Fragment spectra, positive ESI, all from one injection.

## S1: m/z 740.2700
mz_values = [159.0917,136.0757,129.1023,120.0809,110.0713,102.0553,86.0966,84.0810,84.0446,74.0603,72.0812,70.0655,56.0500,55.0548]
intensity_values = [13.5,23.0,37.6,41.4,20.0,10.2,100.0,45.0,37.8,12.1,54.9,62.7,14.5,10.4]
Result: Tentative formulas, best first: C27H47N3NaO19+, score 0.56. If right, neutral C27H47N3O19, [M+Na]+. If C27H47N3NaO19+: peaks explained: 159.0917 C10H11N2+, 136.0757 C8H10NO+, 129.1023 C6H13N2O+, 120.0809 C8H10N+, 110.0713 C5H8N3+, 102.0553 C4H8NO2+, 86.0966 C5H12N+, 84.0810 C5H10N+, 84.0446 C4H6NO+, 74.0603 C3H8NO+, 72.0812 C4H10N+, 70.0655 C4H8N+, 56.0500 C3H6N+, 55.0548 C4H7+. It comes off at 298 s.

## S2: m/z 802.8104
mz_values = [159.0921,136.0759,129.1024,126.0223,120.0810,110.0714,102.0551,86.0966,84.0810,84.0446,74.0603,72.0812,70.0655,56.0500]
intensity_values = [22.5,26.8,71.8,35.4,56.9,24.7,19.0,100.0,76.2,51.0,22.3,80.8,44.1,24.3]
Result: Fragments with one fitting formula: 159.0921 C10H11N2+, 136.0759 C8H10NO+, 129.1024 C6H13N2O+, 120.0810 C8H10N+, 110.0714 C5H8N3+, 102.0551 C4H8NO2+, 86.0966 C5H12N+, 84.0810 C5H10N+, 84.0446 C4H6NO+, 74.0603 C3H8NO+, 72.0812 C4H10N+, 70.0655 C4H8N+, 56.0500 C3H6N+. Often a marker: 159.0921 (tryptophan immonium), 136.0759 (tyrosine immonium), 120.0810 (phenylalanine immonium); isomers are possible. It comes off at 234 s.

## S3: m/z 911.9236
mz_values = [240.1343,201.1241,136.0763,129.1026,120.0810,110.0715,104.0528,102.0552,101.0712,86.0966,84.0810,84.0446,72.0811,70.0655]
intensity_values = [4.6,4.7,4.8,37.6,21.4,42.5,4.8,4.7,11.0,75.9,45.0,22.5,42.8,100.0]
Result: Fragments with one fitting formula: 129.1026 C6H13N2O+, 120.0810 C8H10N+, 110.0715 C5H8N3+, 101.0712 C4H9N2O+, 86.0966 C5H12N+, 84.0810 C5H10N+, 84.0446 C4H6NO+, 72.0811 C4H10N+, 70.0655 C4H8N+. Often a marker: 120.0810 (phenylalanine immonium), 110.0715 (histidine immonium), 86.0966 (leucine or isoleucine immonium); isomers are possible. It comes off at 206 s.

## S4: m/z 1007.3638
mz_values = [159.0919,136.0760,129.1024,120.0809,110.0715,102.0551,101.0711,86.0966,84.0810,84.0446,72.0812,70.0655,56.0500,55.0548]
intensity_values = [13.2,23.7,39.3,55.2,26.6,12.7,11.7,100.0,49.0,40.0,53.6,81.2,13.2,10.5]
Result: Fragments with one fitting formula: 159.0919 C10H11N2+, 136.0760 C8H10NO+, 129.1024 C6H13N2O+, 120.0809 C8H10N+, 110.0715 C5H8N3+, 102.0551 C4H8NO2+, 101.0711 C4H9N2O+, 86.0966 C5H12N+, 84.0810 C5H10N+, 84.0446 C4H6NO+, 72.0812 C4H10N+, 70.0655 C4H8N+, 56.0500 C3H6N+, 55.0548 C4H7+. Often a marker: 136.0760 (tyrosine immonium), 120.0809 (phenylalanine immonium), 110.0715 (histidine immonium); isomers are possible. It comes off at 308 s.

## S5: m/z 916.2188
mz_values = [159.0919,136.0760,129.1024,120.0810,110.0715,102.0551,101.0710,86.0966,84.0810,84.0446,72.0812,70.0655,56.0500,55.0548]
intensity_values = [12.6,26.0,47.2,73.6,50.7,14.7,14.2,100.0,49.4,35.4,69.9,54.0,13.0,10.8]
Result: Fragments with one fitting formula: 159.0919 C10H11N2+, 136.0760 C8H10NO+, 129.1024 C6H13N2O+, 120.0810 C8H10N+, 110.0715 C5H8N3+, 102.0551 C4H8NO2+, 101.0710 C4H9N2O+, 86.0966 C5H12N+, 84.0810 C5H10N+, 84.0446 C4H6NO+, 72.0812 C4H10N+, 70.0655 C4H8N+, 56.0500 C3H6N+, 55.0548 C4H7+. Often a marker: 136.0760 (tyrosine immonium), 120.0810 (phenylalanine immonium), 110.0715 (histidine immonium); isomers are possible. It comes off at 262 s.

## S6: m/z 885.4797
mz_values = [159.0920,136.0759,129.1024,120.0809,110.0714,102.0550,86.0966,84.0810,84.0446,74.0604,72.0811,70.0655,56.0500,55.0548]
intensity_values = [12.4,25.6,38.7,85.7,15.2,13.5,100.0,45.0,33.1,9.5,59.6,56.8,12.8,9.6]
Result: Fragments with one fitting formula: 159.0920 C10H11N2+, 136.0759 C8H10NO+, 129.1024 C6H13N2O+, 120.0809 C8H10N+, 110.0714 C5H8N3+, 102.0550 C4H8NO2+, 86.0966 C5H12N+, 84.0810 C5H10N+, 84.0446 C4H6NO+, 74.0604 C3H8NO+, 72.0811 C4H10N+, 70.0655 C4H8N+, 56.0500 C3H6N+, 55.0548 C4H7+. Often a marker: 136.0759 (tyrosine immonium), 120.0809 (phenylalanine immonium), 110.0714 (histidine immonium); isomers are possible. It comes off at 305 s.

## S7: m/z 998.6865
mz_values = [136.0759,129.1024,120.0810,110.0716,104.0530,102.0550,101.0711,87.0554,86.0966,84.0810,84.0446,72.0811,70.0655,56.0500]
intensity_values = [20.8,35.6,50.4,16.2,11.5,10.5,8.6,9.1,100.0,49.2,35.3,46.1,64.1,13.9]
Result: Fragments with one fitting formula: 136.0759 C8H10NO+, 129.1024 C6H13N2O+, 120.0810 C8H10N+, 110.0716 C5H8N3+, 102.0550 C4H8NO2+, 101.0711 C4H9N2O+, 87.0554 C3H7N2O+, 86.0966 C5H12N+, 84.0810 C5H10N+, 84.0446 C4H6NO+, 72.0811 C4H10N+, 70.0655 C4H8N+, 56.0500 C3H6N+. Often a marker: 136.0759 (tyrosine immonium), 120.0810 (phenylalanine immonium), 110.0716 (histidine immonium); isomers are possible. It comes off at 306 s.

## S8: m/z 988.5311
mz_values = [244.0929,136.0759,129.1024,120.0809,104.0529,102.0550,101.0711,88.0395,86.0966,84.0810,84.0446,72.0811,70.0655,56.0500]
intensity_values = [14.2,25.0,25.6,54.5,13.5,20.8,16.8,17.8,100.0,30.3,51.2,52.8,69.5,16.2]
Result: Fragments with one fitting formula: 136.0759 C8H10NO+, 129.1024 C6H13N2O+, 120.0809 C8H10N+, 102.0550 C4H8NO2+, 101.0711 C4H9N2O+, 88.0395 C3H6NO2+, 86.0966 C5H12N+, 84.0810 C5H10N+, 84.0446 C4H6NO+, 72.0811 C4H10N+, 70.0655 C4H8N+, 56.0500 C3H6N+. Often a marker: 136.0759 (tyrosine immonium), 120.0809 (phenylalanine immonium), 86.0966 (leucine or isoleucine immonium); isomers are possible. It comes off at 285 s.

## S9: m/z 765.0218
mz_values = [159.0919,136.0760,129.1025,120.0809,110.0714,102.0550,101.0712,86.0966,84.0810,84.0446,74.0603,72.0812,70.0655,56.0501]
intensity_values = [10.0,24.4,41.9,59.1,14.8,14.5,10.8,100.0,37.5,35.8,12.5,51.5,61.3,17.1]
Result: Fragments with one fitting formula: 159.0919 C10H11N2+, 136.0760 C8H10NO+, 129.1025 C6H13N2O+, 120.0809 C8H10N+, 110.0714 C5H8N3+, 102.0550 C4H8NO2+, 101.0712 C4H9N2O+, 86.0966 C5H12N+, 84.0810 C5H10N+, 84.0446 C4H6NO+, 74.0603 C3H8NO+, 72.0812 C4H10N+, 70.0655 C4H8N+, 56.0501 C3H6N+. Often a marker: 136.0760 (tyrosine immonium), 120.0809 (phenylalanine immonium), 86.0966 (leucine or isoleucine immonium); isomers are possible. It comes off at 306 s.

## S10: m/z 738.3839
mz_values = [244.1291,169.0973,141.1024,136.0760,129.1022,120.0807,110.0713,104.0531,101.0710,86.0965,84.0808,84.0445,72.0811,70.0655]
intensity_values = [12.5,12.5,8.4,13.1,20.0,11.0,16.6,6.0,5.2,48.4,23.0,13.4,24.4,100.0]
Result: Fragments with one fitting formula: 169.0973 C8H13N2O2+, 141.1024 C7H13N2O+, 136.0760 C8H10NO+, 120.0807 C8H10N+, 110.0713 C5H8N3+, 101.0710 C4H9N2O+, 86.0965 C5H12N+, 84.0808 C5H10N+, 84.0445 C4H6NO+, 72.0811 C4H10N+, 70.0655 C4H8N+. Often a marker: 110.0713 (histidine immonium), 86.0965 (leucine or isoleucine immonium), 84.0808 (lysine or pipecolate immonium); isomers are possible. It comes off at 201 s.

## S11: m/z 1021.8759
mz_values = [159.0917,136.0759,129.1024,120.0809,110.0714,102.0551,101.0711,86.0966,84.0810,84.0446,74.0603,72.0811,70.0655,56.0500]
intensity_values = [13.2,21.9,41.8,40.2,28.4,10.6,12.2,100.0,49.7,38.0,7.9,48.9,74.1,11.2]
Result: Fragments with one fitting formula: 159.0917 C10H11N2+, 136.0759 C8H10NO+, 129.1024 C6H13N2O+, 120.0809 C8H10N+, 110.0714 C5H8N3+, 102.0551 C4H8NO2+, 101.0711 C4H9N2O+, 86.0966 C5H12N+, 84.0810 C5H10N+, 84.0446 C4H6NO+, 74.0603 C3H8NO+, 72.0811 C4H10N+, 70.0655 C4H8N+, 56.0500 C3H6N+. Often a marker: 136.0759 (tyrosine immonium), 120.0809 (phenylalanine immonium), 110.0714 (histidine immonium); isomers are possible. It comes off at 291 s.

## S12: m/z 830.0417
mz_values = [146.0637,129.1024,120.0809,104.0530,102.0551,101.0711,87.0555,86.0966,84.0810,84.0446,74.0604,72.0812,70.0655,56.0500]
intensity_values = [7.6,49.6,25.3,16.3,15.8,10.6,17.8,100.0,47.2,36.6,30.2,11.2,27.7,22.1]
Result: Fragments with one fitting formula: 129.1024 C6H13N2O+, 120.0809 C8H10N+, 102.0551 C4H8NO2+, 101.0711 C4H9N2O+, 87.0555 C3H7N2O+, 86.0966 C5H12N+, 84.0810 C5H10N+, 84.0446 C4H6NO+, 74.0604 C3H8NO+, 72.0812 C4H10N+, 70.0655 C4H8N+, 56.0500 C3H6N+. Often a marker: 120.0809 (phenylalanine immonium), 86.0966 (leucine or isoleucine immonium), 84.0810 (lysine or pipecolate immonium); isomers are possible. It comes off at 241 s.

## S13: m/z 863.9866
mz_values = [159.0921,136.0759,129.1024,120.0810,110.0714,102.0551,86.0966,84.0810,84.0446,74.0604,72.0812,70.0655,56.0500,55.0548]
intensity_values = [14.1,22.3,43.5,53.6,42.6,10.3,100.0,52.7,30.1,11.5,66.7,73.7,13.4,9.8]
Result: Fragments with one fitting formula: 159.0921 C10H11N2+, 136.0759 C8H10NO+, 129.1024 C6H13N2O+, 120.0810 C8H10N+, 110.0714 C5H8N3+, 102.0551 C4H8NO2+, 86.0966 C5H12N+, 84.0810 C5H10N+, 84.0446 C4H6NO+, 74.0604 C3H8NO+, 72.0812 C4H10N+, 70.0655 C4H8N+, 56.0500 C3H6N+, 55.0548 C4H7+. Often a marker: 136.0759 (tyrosine immonium), 120.0810 (phenylalanine immonium), 110.0714 (histidine immonium); isomers are possible. It comes off at 272 s.

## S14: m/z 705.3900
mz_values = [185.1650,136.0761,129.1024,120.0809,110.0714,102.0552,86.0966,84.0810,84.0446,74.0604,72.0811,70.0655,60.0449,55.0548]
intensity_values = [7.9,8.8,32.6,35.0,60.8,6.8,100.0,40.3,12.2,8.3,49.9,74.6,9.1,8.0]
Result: Fragments with one fitting formula: 136.0761 C8H10NO+, 129.1024 C6H13N2O+, 120.0809 C8H10N+, 110.0714 C5H8N3+, 102.0552 C4H8NO2+, 86.0966 C5H12N+, 84.0810 C5H10N+, 84.0446 C4H6NO+, 74.0604 C3H8NO+, 72.0811 C4H10N+, 70.0655 C4H8N+, 60.0449 C2H6NO+, 55.0548 C4H7+. Often a marker: 120.0809 (phenylalanine immonium), 110.0714 (histidine immonium), 86.0966 (leucine or isoleucine immonium); isomers are possible. It comes off at 262 s.

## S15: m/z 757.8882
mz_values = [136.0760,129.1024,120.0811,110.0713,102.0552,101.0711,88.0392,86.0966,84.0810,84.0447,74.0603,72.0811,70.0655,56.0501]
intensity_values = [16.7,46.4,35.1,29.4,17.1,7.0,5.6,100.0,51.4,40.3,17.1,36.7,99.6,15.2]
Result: Fragments with one fitting formula: 136.0760 C8H10NO+, 129.1024 C6H13N2O+, 120.0811 C8H10N+, 110.0713 C5H8N3+, 102.0552 C4H8NO2+, 101.0711 C4H9N2O+, 88.0392 C3H6NO2+, 86.0966 C5H12N+, 84.0810 C5H10N+, 84.0447 C4H6NO+, 74.0603 C3H8NO+, 72.0811 C4H10N+, 70.0655 C4H8N+, 56.0501 C3H6N+. Often a marker: 136.0760 (tyrosine immonium), 120.0811 (phenylalanine immonium), 110.0713 (histidine immonium); isomers are possible. It comes off at 237 s.

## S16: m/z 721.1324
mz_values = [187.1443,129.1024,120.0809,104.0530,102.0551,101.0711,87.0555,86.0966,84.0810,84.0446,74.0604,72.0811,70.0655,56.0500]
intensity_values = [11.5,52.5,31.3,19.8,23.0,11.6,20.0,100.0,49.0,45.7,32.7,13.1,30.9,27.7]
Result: Fragments with one fitting formula: 129.1024 C6H13N2O+, 120.0809 C8H10N+, 102.0551 C4H8NO2+, 101.0711 C4H9N2O+, 87.0555 C3H7N2O+, 86.0966 C5H12N+, 84.0810 C5H10N+, 84.0446 C4H6NO+, 74.0604 C3H8NO+, 72.0811 C4H10N+, 70.0655 C4H8N+, 56.0500 C3H6N+. Often a marker: 120.0809 (phenylalanine immonium), 86.0966 (leucine or isoleucine immonium), 84.0810 (lysine or pipecolate immonium); isomers are possible. It comes off at 242 s.

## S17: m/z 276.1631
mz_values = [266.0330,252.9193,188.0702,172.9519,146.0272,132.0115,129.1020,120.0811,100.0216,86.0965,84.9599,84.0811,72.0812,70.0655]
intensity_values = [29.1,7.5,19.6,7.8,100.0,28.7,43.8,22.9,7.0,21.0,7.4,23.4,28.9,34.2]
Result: Fragments with one fitting formula: 86.0965 C5H12N+, 84.0811 C5H10N+, 72.0812 C4H10N+, 70.0655 C4H8N+. Often a marker: 86.0965 (leucine or isoleucine immonium), 84.0811 (lysine or pipecolate immonium), 70.0655 (proline immonium); isomers are possible. It comes off at 92 s.

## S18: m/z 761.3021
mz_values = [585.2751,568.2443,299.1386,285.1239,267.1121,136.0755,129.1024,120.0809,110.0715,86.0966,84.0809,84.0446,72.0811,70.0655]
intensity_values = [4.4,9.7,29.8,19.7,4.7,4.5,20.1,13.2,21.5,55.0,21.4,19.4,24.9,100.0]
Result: Tentatively C=CC1=C(C)C(=CC2=NC(Cc3[nH]c(C=C4NC(=O)C(C)=C4C=C)c(C)c3CCC(=O)OC3OC(C(=O)O)C(O)C(O)C3O)C(CCC(=O)O)=C2C)NC1=O or a related isomer (C39H44N4O12, [M+H]+). It comes off at 201 s.
Chance of each structure for C39H44N4O12 [M+H]+: C=CC1=C(C)C(=CC2=NC(Cc3[nH]c(C=C4NC(=O)C(C)=C4C=C)c(C)c3CCC(=O)OC3OC(C(=O)O)C(O)C(O)C3O)C(CCC(=O)O)=C2C)NC1=O, p=24%; Bilirubin glucuronide, C=CC1=C(C)C(=Cc2[nH]c(Cc3[nH]c(C=C4NC(=O)C(C)=C4C=C)c(C)c3CCC(=O)O)c(CCC(=O)OC3OC(C(=O)O)C(O)C(O)C3O)c2C)NC1=O, p=21%; C=CC1=C(C)C(=Cc2[nH]c(Cc3[nH]c(C=C4NC(=O)C(C)=C4C=C)c(C)c3CCC(=O)OC3C(O)C(O)OC(C(=O)O)C3O)c(CCC(=O)O)c2C)NC1=O, p=4%; C=CC1=C(C)C(=Cc2[nH]c(Cc3[nH]c(C=C4NC(=O)C(C)=C4C=C)c(C)c3CCC(=O)O)c(CCC(=O)OC3C(O)C(O)OC(C(=O)O)C3O)c2C)NC1=O, p=4%; something else, p=47%
Peaks: m/z 70.0655 C4H8N+; m/z 72.0811 C4H10N+; m/z 84.0446 C4H6NO+; m/z 84.0809 C5H10N+; m/z 86.0966 C5H12N+; m/z 110.0715 C5H8N3+; m/z 120.0809 C8H10N+; m/z 129.1024 C6H13N2O+; m/z 136.0755 C8H10NO+; m/z 267.1121 C16H15N2O2+; m/z 285.1239 C16H17N2O3+; m/z 299.1386 C17H19N2O3+; m/z 568.2443 C33H34N3O6+

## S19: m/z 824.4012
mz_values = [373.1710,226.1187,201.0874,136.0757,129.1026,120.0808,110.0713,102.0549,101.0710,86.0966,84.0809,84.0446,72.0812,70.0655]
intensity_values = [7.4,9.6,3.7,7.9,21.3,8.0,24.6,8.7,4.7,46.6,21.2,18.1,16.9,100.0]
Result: Fragments with one fitting formula: 136.0757 C8H10NO+, 129.1026 C6H13N2O+, 120.0808 C8H10N+, 110.0713 C5H8N3+, 102.0549 C4H8NO2+, 86.0966 C5H12N+, 84.0809 C5H10N+, 84.0446 C4H6NO+, 72.0812 C4H10N+, 70.0655 C4H8N+. Often a marker: 110.0713 (histidine immonium), 86.0966 (leucine or isoleucine immonium), 84.0809 (lysine or pipecolate immonium); isomers are possible. It comes off at 201 s.

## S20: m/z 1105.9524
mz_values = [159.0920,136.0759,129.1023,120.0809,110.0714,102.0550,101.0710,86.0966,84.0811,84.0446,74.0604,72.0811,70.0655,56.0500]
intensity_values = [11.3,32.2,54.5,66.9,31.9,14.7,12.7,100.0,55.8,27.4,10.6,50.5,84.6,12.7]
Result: Fragments with one fitting formula: 159.0920 C10H11N2+, 136.0759 C8H10NO+, 129.1023 C6H13N2O+, 120.0809 C8H10N+, 110.0714 C5H8N3+, 102.0550 C4H8NO2+, 101.0710 C4H9N2O+, 86.0966 C5H12N+, 84.0811 C5H10N+, 84.0446 C4H6NO+, 74.0604 C3H8NO+, 72.0811 C4H10N+, 70.0655 C4H8N+, 56.0500 C3H6N+. Often a marker: 136.0759 (tyrosine immonium), 120.0809 (phenylalanine immonium), 110.0714 (histidine immonium); isomers are possible. It comes off at 259 s.

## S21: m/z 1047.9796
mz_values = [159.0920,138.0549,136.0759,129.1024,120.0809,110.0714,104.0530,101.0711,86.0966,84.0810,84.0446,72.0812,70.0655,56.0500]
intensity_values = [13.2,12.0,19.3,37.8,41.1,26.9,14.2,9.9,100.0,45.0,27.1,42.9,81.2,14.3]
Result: Fragments with one fitting formula: 159.0920 C10H11N2+, 138.0549 C7H8NO2+, 136.0759 C8H10NO+, 129.1024 C6H13N2O+, 120.0809 C8H10N+, 110.0714 C5H8N3+, 101.0711 C4H9N2O+, 86.0966 C5H12N+, 84.0810 C5H10N+, 84.0446 C4H6NO+, 72.0812 C4H10N+, 70.0655 C4H8N+, 56.0500 C3H6N+. Often a marker: 136.0759 (tyrosine immonium), 120.0809 (phenylalanine immonium), 110.0714 (histidine immonium); isomers are possible. It comes off at 306 s.

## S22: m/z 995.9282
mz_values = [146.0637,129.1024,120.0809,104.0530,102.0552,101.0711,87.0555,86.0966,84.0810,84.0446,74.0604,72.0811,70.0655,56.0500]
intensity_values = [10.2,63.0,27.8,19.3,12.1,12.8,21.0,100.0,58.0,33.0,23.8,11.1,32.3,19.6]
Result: Fragments with one fitting formula: 129.1024 C6H13N2O+, 120.0809 C8H10N+, 102.0552 C4H8NO2+, 101.0711 C4H9N2O+, 87.0555 C3H7N2O+, 86.0966 C5H12N+, 84.0810 C5H10N+, 84.0446 C4H6NO+, 74.0604 C3H8NO+, 72.0811 C4H10N+, 70.0655 C4H8N+, 56.0500 C3H6N+. Often a marker: 120.0809 (phenylalanine immonium), 86.0966 (leucine or isoleucine immonium), 84.0810 (lysine or pipecolate immonium); isomers are possible. It comes off at 239 s.

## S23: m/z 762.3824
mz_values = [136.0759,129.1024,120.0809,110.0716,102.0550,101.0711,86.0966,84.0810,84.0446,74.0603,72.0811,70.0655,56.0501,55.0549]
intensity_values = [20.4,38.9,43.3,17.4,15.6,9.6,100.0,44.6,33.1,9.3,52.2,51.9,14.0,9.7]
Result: Fragments with one fitting formula: 136.0759 C8H10NO+, 129.1024 C6H13N2O+, 120.0809 C8H10N+, 110.0716 C5H8N3+, 102.0550 C4H8NO2+, 101.0711 C4H9N2O+, 86.0966 C5H12N+, 84.0810 C5H10N+, 84.0446 C4H6NO+, 74.0603 C3H8NO+, 72.0811 C4H10N+, 70.0655 C4H8N+, 56.0501 C3H6N+, 55.0549 C4H7+. Often a marker: 136.0759 (tyrosine immonium), 120.0809 (phenylalanine immonium), 110.0716 (histidine immonium); isomers are possible. It comes off at 302 s.

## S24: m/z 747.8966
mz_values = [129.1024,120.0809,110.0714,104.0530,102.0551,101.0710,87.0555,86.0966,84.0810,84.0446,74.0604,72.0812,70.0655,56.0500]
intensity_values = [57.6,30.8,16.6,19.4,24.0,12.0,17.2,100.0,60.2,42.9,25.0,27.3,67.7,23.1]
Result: Fragments with one fitting formula: 129.1024 C6H13N2O+, 120.0809 C8H10N+, 110.0714 C5H8N3+, 102.0551 C4H8NO2+, 101.0710 C4H9N2O+, 87.0555 C3H7N2O+, 86.0966 C5H12N+, 84.0810 C5H10N+, 84.0446 C4H6NO+, 74.0604 C3H8NO+, 72.0812 C4H10N+, 70.0655 C4H8N+, 56.0500 C3H6N+. Often a marker: 120.0809 (phenylalanine immonium), 110.0714 (histidine immonium), 86.0966 (leucine or isoleucine immonium); isomers are possible. It comes off at 237 s.

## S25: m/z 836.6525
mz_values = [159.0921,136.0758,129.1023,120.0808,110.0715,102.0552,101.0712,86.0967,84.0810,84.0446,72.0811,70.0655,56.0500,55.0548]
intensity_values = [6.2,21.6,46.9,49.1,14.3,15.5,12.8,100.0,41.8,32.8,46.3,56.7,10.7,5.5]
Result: Fragments with one fitting formula: 159.0921 C10H11N2+, 136.0758 C8H10NO+, 129.1023 C6H13N2O+, 120.0808 C8H10N+, 110.0715 C5H8N3+, 102.0552 C4H8NO2+, 101.0712 C4H9N2O+, 86.0967 C5H12N+, 84.0810 C5H10N+, 84.0446 C4H6NO+, 72.0811 C4H10N+, 70.0655 C4H8N+, 56.0500 C3H6N+, 55.0548 C4H7+. Often a marker: 136.0758 (tyrosine immonium), 120.0808 (phenylalanine immonium), 86.0967 (leucine or isoleucine immonium); isomers are possible. It comes off at 255 s.

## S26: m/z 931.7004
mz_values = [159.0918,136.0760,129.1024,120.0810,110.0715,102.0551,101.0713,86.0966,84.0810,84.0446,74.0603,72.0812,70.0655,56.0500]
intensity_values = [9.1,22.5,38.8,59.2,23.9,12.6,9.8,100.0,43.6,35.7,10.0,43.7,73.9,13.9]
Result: Fragments with one fitting formula: 159.0918 C10H11N2+, 136.0760 C8H10NO+, 129.1024 C6H13N2O+, 120.0810 C8H10N+, 110.0715 C5H8N3+, 102.0551 C4H8NO2+, 101.0713 C4H9N2O+, 86.0966 C5H12N+, 84.0810 C5H10N+, 84.0446 C4H6NO+, 74.0603 C3H8NO+, 72.0812 C4H10N+, 70.0655 C4H8N+, 56.0500 C3H6N+. Often a marker: 136.0760 (tyrosine immonium), 120.0810 (phenylalanine immonium), 110.0715 (histidine immonium); isomers are possible. It comes off at 307 s.

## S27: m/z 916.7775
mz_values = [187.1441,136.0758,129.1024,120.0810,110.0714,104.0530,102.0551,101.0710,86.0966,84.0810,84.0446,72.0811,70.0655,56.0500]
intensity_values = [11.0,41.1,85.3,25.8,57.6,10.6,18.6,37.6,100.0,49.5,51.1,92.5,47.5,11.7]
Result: Fragments with one fitting formula: 136.0758 C8H10NO+, 129.1024 C6H13N2O+, 120.0810 C8H10N+, 110.0714 C5H8N3+, 102.0551 C4H8NO2+, 101.0710 C4H9N2O+, 86.0966 C5H12N+, 84.0810 C5H10N+, 84.0446 C4H6NO+, 72.0811 C4H10N+, 70.0655 C4H8N+, 56.0500 C3H6N+. Often a marker: 136.0758 (tyrosine immonium), 120.0810 (phenylalanine immonium), 110.0714 (histidine immonium); isomers are possible. It comes off at 231 s.

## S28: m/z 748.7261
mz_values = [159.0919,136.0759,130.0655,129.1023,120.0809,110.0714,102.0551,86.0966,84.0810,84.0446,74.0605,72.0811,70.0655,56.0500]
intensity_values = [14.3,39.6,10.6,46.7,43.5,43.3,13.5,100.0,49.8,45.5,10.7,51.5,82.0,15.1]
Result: Tentative formulas, best first: C47H94N3O3+, score 0.15. Fragments with one fitting formula: 159.0919 C10H11N2+, 136.0759 C8H10NO+, 130.0655 C9H8N+, 129.1023 C6H13N2O+, 120.0809 C8H10N+, 110.0714 C5H8N3+, 102.0551 C4H8NO2+, 86.0966 C5H12N+, 84.0810 C5H10N+, 84.0446 C4H6NO+, 74.0605 C3H8NO+, 72.0811 C4H10N+, 70.0655 C4H8N+, 56.0500 C3H6N+. Often a marker: 136.0759 (tyrosine immonium), 120.0809 (phenylalanine immonium), 110.0714 (histidine immonium); isomers are possible. It comes off at 270 s.

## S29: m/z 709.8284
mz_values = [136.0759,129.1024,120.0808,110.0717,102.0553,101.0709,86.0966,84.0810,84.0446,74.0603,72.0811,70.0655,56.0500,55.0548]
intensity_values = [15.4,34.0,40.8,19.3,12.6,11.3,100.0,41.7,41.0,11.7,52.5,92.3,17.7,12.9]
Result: Fragments with one fitting formula: 136.0759 C8H10NO+, 129.1024 C6H13N2O+, 120.0808 C8H10N+, 102.0553 C4H8NO2+, 101.0709 C4H9N2O+, 86.0966 C5H12N+, 84.0810 C5H10N+, 84.0446 C4H6NO+, 74.0603 C3H8NO+, 72.0811 C4H10N+, 70.0655 C4H8N+, 56.0500 C3H6N+, 55.0548 C4H7+. Often a marker: 136.0759 (tyrosine immonium), 120.0808 (phenylalanine immonium), 86.0966 (leucine or isoleucine immonium); isomers are possible. It comes off at 296 s.
